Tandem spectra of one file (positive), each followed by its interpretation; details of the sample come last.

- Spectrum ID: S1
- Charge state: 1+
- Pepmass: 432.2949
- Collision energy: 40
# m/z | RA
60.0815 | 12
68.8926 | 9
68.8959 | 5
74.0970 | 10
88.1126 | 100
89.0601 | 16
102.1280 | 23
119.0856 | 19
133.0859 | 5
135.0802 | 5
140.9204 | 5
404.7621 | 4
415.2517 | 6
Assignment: Candidate ion formulas, none certain: C22H42NO7+ (score 0.72, explains 70%). If C22H42NO7+: fragment formulas: 119.0856 C9H11+, 102.1280 C6H16N+, 89.0601 C4H9O2+, 88.1126 C5H14N+, 74.0970 C4H12N+, 60.0815 C3H10N+. The spectrum may be mixed. tR 1016 s.

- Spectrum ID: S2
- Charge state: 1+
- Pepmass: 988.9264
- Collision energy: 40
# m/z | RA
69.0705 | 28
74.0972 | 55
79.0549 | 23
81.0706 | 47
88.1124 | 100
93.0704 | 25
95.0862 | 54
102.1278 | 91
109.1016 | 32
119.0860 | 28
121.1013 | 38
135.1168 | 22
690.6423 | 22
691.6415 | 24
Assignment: Main product ions: 121.1013 C9H13+, 119.0860 C9H11+, 109.1016 C8H13+, 95.0862 C7H11+, 81.0706 C6H9+, 69.0705 C5H9+. Tentative composition C63H122NO6+. tR 1018 s.

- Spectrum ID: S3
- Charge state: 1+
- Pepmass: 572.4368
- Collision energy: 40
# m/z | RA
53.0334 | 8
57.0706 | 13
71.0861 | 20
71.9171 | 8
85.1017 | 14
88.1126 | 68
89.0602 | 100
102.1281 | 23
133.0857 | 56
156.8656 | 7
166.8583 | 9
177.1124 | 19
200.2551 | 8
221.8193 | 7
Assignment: Ion formula C28H62NO10+; adduct and structure open. Class: Organooxygen compounds. A better scan would help confirm this. tR 1018 s.

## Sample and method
Organism: Mus musculus
Mass spectrometer: Thermo Q Exactive Plus Orbitrap
Study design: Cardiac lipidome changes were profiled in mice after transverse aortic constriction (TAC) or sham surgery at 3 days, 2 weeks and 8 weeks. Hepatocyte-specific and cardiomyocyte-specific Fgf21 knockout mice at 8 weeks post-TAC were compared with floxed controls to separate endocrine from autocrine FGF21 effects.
Sample metadata: method: positive ion mode, reversed phase C18; material: heart; genotype: Fgf21 floxed control (wild type); time: 3 days post-surgery; treatment: transverse aortic constriction
Title: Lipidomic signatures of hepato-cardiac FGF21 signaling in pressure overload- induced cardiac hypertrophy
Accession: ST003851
